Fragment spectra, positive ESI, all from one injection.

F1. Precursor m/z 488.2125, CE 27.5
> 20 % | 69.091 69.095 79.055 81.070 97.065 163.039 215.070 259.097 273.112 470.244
Best ion formula, uncertain: C22H34NO11+. Estimated probability 0.62.
Peak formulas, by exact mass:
  79.055: C6H7+
  81.070: C6H9+
  97.065: C6H9O+
  163.039: C9H7O3+
  215.070: C13H11O3+
  259.097: C15H15O4+

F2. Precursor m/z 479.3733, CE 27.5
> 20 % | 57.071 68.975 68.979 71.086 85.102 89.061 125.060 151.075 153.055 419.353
Best ion formula, uncertain: C29H51O5+. Estimated probability 0.78.
Peak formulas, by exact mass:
  57.071: C4H9+
  71.086: C5H11+
  85.102: C6H13+
  125.060: C7H9O2+
  151.075: C9H11O2+
  153.055: C8H9O3+
  419.353: C27H47O3+

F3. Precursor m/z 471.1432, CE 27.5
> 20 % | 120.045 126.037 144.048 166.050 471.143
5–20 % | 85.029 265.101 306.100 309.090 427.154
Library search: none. Tentative formulas, best first: C20H27N2O9S+ (89% of fragment height). The first would be C20H26N2O9S as [M+H]+. Assuming C20H27N2O9S+: peaks explained: 427.154 C19H27N2O7S+, 309.090 C14H17N2O4S+, 265.101 C13H17N2O2S+, 166.050 C8H8NO3+, 144.048 C6H10NOS+, 126.037 C6H8NS+, 120.045 C7H6NO+, 85.029 C4H5O2+.

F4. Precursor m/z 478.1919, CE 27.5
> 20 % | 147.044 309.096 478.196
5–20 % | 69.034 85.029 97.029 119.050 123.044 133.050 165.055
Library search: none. Formula: undetermined. Low-mass fragments fit 133.050 C5H9O4+, 123.044 C7H7O2+, 97.029 C5H5O2+, 69.034 C4H5O+.

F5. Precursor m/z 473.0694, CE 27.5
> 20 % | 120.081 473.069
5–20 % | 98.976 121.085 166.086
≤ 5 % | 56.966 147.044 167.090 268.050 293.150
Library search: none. Formula: undetermined. Low-mass fragments fit 120.081 C8H10N+.

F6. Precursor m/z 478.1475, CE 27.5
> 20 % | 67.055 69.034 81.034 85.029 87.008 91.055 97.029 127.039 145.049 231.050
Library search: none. Tentative formulas, best first: C24H25NNaO8+ (85% of fragment height); C24H23F3NO6+ (85% of fragment height). Low-mass fragments fit 127.039 C6H7O3+, 97.029 C5H5O2+, 91.055 C7H7+, 87.008 C3H3O3+, 85.029 C4H5O2+, 81.034 C5H5O+.

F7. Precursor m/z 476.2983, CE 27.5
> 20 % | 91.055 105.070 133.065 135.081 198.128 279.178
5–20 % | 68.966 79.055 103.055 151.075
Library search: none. Formula: undetermined. Low-mass fragments fit 135.081 C9H11O+, 105.070 C8H9+, 103.055 C8H7+, 91.055 C7H7+, 79.055 C6H7+.

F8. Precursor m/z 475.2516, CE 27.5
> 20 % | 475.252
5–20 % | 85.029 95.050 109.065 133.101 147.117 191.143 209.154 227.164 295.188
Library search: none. Tentative formulas, best first: C21H40NaO10+ (92% of fragment height). Precursor loses C6H12O6 to 295.188. Low-mass fragments fit 147.117 C11H15+, 133.101 C10H13+, 109.065 C7H9O+, 95.050 C6H7O+, 85.029 C4H5O2+.

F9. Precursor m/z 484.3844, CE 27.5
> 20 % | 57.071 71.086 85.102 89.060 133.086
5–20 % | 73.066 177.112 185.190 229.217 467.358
[M+NH4]+ of C24H50O8; a weak lead is CCCCCCCCCCOCCOCCOCCOCCOCCOCCOCCO or something close to it. Class: Organooxygen compounds. Estimated probability 0.68.
Ranked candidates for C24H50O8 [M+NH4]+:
  CCCCCCCCCCOCCOCCOCCOCCOCCOCCOCCO, p=0.68
  other, p=0.32
Peak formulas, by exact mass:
  57.071: C4H9+
  71.086: C5H11+
  73.066: C4H9O+
  85.102: C6H13+
  89.060: C4H9O2+
  133.086: C6H13O3+
  177.112: C8H17O4+
  185.190: C12H25O+
  229.217: C14H29O2+
  467.358: C24H51O8+

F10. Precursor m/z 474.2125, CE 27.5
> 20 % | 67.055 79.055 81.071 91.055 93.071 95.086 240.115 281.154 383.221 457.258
Best ion formula, uncertain: C25H32NO8+. Estimated probability 0.60.
Peak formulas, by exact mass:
  67.055: C5H7+
  79.055: C6H7+
  81.071: C6H9+
  91.055: C7H7+
  93.071: C7H9+
  95.086: C7H11+
  240.115: C16H16O2+•
  281.154: C19H21O2+
  383.221: C24H31O4+

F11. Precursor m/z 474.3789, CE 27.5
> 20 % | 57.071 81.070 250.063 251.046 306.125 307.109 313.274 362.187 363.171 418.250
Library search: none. Formula: undetermined. Low-mass fragments fit 81.070 C6H9+.

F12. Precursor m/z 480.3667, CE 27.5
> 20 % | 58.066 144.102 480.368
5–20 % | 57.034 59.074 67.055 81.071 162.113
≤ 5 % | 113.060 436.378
Best ion formula, uncertain: C28H50NO5+. Estimated probability 0.51.
Peak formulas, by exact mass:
  57.034: C3H5O+
  58.066: C3H8N+
  67.055: C5H7+
  81.071: C6H9+
  113.060: C6H9O2+
  144.102: C7H14NO2+
  162.113: C7H16NO3+
  480.368: C28H50NO5+ precursor

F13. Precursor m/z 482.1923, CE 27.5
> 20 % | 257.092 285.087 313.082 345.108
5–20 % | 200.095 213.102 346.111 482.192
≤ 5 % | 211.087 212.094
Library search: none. Tentative formulas, best first: C25H28N3O7+ (92% of fragment height). The first would be C25H27N3O7 as [M+H]+. Assuming C25H28N3O7+: peaks explained: 345.108 C17H17N2O6+, 313.082 C16H13N2O5+, 285.087 C15H13N2O4+, 257.092 C14H13N2O3+, 213.102 C13H13N2O+, 211.087 C13H11N2O+.

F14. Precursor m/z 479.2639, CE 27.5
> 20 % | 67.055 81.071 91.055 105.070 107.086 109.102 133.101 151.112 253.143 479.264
Best ion formula, uncertain: C26H39O8+. Estimated probability 0.85.
Peak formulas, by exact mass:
  67.055: C5H7+
  81.071: C6H9+
  91.055: C7H7+
  105.070: C8H9+
  107.086: C8H11+
  109.102: C8H13+
  133.101: C10H13+
  151.112: C10H15O+
  253.143: C14H21O4+
  479.264: C26H39O8+ precursor

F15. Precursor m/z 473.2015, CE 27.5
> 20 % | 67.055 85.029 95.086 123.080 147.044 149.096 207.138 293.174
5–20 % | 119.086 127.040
Best ion formula, uncertain: C22H33O11+. This spectrum alone may not be enough to confirm it. Estimated probability 0.59.
Peak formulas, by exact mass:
  67.055: C5H7+
  85.029: C4H5O2+
  95.086: C7H11+
  119.086: C9H11+
  123.080: C8H11O+
  127.040: C6H7O3+
  147.044: C9H7O2+
  149.096: C10H13O+
  207.138: C13H19O2+

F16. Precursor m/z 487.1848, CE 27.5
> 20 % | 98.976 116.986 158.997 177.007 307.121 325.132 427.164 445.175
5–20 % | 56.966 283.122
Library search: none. Formula: undetermined. Precursor loses C2H2O to 445.175, C2H4O2 to 427.164, C6H10O5 to 325.132, C6H12O6 to 307.121.

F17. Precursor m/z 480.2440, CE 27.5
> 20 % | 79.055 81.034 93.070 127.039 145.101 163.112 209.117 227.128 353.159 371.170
Likely formula C21H34O11 ([M+NH4]+, ion C21H38NO11+). Estimated probability 0.88.
Peak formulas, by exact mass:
  79.055: C6H7+
  81.034: C5H5O+
  93.070: C7H9+
  127.039: C6H7O3+
  145.101: C11H13+
  163.112: C11H15O+
  209.117: C12H17O3+
  227.128: C12H19O4+
  353.159: C18H25O7+
  371.170: C18H27O8+

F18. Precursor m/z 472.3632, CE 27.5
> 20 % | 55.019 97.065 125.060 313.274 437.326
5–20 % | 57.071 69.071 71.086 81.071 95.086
Best ion formula, uncertain: C26H50NO6+. Estimated probability 0.51.
Peak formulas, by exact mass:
  55.019: C3H3O+
  57.071: C4H9+
  69.071: C5H9+
  71.086: C5H11+
  81.071: C6H9+
  95.086: C7H11+
  97.065: C6H9O+
  125.060: C7H9O2+
  313.274: C19H37O3+
  437.326: C26H45O5+

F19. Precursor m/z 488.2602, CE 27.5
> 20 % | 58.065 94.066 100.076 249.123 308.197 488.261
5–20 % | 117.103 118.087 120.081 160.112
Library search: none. Tentative formulas, best first: C22H38N3O9+ (87% of fragment height). Precursor loses C6H12O6 to 308.197. Low-mass fragments fit 160.112 C11H14N+, 120.081 C8H10N+, 118.087 C5H12NO2+, 117.103 C5H13N2O+, 100.076 C5H10NO+, 94.066 C6H8N+, 58.065 C3H8N+.

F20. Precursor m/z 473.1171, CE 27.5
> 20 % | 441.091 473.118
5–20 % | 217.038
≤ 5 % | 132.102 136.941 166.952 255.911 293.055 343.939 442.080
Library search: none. Formula: undetermined. Precursor loses CH4O to 441.091, C6H12O6 to 293.055. Low-mass fragments fit 132.102 C6H14NO2+.

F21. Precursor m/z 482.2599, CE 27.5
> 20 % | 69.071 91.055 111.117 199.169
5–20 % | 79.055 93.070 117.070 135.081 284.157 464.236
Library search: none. Formula: undetermined. Low-mass fragments fit 135.081 C9H11O+, 117.070 C9H9+, 111.117 C8H15+, 93.070 C7H9+, 91.055 C7H7+, 79.055 C6H7+.

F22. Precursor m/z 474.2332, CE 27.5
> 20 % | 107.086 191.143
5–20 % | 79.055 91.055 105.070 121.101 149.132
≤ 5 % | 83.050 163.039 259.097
Likely formula C22H32O10 ([M+NH4]+, ion C22H36NO10+). Estimated probability 0.80.
Peak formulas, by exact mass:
  79.055: C6H7+
  83.050: C5H7O+
  91.055: C7H7+
  105.070: C8H9+
  107.086: C8H11+
  121.101: C9H13+
  149.132: C11H17+
  163.039: C9H7O3+
  191.143: C13H19O+
  259.097: C15H15O4+

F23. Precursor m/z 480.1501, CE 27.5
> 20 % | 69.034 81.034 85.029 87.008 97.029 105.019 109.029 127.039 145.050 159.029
Likely formula C22H22O11 ([M+NH4]+, ion C22H26NO11+). Estimated probability 0.83.
Peak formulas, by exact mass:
  69.034: C4H5O+
  81.034: C5H5O+
  85.029: C4H5O2+
  87.008: C3H3O3+
  97.029: C5H5O2+
  105.019: C3H5O4+
  109.029: C6H5O2+
  127.039: C6H7O3+
  145.050: C6H9O4+
  159.029: C6H7O5+

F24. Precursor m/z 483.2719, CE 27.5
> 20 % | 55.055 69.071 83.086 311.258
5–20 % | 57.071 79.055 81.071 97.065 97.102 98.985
Composition C22H44O9P+; not identified further. Class: Glycerophospholipids. Estimated probability 0.98.
Peak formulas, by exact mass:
  55.055: C4H7+
  57.071: C4H9+
  69.071: C5H9+
  79.055: C6H7+
  81.071: C6H9+
  83.086: C6H11+
  97.065: C6H9O+
  97.102: C7H13+
  98.985: H4O4P+

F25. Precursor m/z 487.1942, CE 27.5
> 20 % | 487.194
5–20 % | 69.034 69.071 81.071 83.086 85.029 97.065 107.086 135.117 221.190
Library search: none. Formula: undetermined. Low-mass fragments fit 135.117 C10H15+, 107.086 C8H11+, 97.065 C6H9O+, 85.029 C4H5O2+, 83.086 C6H11+, 81.071 C6H9+.

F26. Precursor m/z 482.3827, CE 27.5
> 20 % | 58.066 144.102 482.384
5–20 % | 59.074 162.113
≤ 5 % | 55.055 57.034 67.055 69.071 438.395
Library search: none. Formula: undetermined. Low-mass fragments fit 162.113 C7H16NO3+, 144.102 C7H14NO2+.

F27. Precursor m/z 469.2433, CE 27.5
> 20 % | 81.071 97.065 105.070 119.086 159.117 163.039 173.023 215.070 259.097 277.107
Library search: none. Formula: undetermined. Low-mass fragments fit 159.117 C12H15+, 119.086 C9H11+, 105.070 C8H9+, 97.065 C6H9O+, 81.071 C6H9+.

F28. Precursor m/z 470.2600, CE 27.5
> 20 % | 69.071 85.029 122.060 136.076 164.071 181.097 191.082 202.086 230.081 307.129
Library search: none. Formula: undetermined. Low-mass fragments fit 136.076 C8H10NO+, 122.060 C7H8NO+, 85.029 C4H5O2+.

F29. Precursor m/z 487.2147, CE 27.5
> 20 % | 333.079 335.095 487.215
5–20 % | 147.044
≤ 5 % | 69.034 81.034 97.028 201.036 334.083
Composition C21H36NaO11+; not identified further.

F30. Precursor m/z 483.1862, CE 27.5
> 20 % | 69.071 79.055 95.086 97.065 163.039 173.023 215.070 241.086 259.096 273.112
Likely formula C23H30O11 ([M+H]+, ion C23H31O11+). Estimated probability 0.72.
Peak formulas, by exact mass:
  69.071: C5H9+
  79.055: C6H7+
  95.086: C7H11+
  97.065: C6H9O+
  163.039: C9H7O3+
  215.070: C13H11O3+
  241.086: C15H13O3+
  259.096: C15H15O4+
  273.112: C16H17O4+

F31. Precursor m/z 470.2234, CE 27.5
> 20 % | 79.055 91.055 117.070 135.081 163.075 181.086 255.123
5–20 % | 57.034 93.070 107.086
Best ion formula, uncertain: C19H36NO12+. Estimated probability 0.59.
Peak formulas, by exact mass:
  57.034: C3H5O+
  79.055: C6H7+
  91.055: C7H7+
  93.070: C7H9+
  107.086: C8H11+
  117.070: C9H9+
  135.081: C9H11O+
  163.075: C10H11O2+
  181.086: C10H13O3+
  255.123: C13H19O5+

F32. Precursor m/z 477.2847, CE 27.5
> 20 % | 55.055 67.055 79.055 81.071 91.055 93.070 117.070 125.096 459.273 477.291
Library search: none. Formula: undetermined. Low-mass fragments fit 125.096 C8H13O+, 117.070 C9H9+, 93.070 C7H9+, 91.055 C7H7+, 81.071 C6H9+, 79.055 C6H7+.

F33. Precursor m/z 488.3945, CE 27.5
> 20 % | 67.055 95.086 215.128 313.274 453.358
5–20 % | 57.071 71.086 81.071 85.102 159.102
Best ion formula, uncertain: C27H54NO6+.
Peak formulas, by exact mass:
  57.071: C4H9+
  67.055: C5H7+
  71.086: C5H11+
  81.071: C6H9+
  85.102: C6H13+
  95.086: C7H11+
  159.102: C8H15O3+
  215.128: C11H19O4+
  313.274: C19H37O3+
  453.358: C27H49O5+

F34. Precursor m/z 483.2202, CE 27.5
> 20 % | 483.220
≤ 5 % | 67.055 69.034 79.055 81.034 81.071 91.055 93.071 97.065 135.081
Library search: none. Tentative formulas, best first: C22H36NaO10+ (80% of fragment height). Low-mass fragments fit 135.081 C9H11O+, 97.065 C6H9O+, 93.071 C7H9+, 91.055 C7H7+, 81.071 C6H9+, 81.034 C5H5O+, 79.055 C6H7+.

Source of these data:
Organism listed for the study: Lygodium japonicum
Mass spectrometer: Q Exactive
Study: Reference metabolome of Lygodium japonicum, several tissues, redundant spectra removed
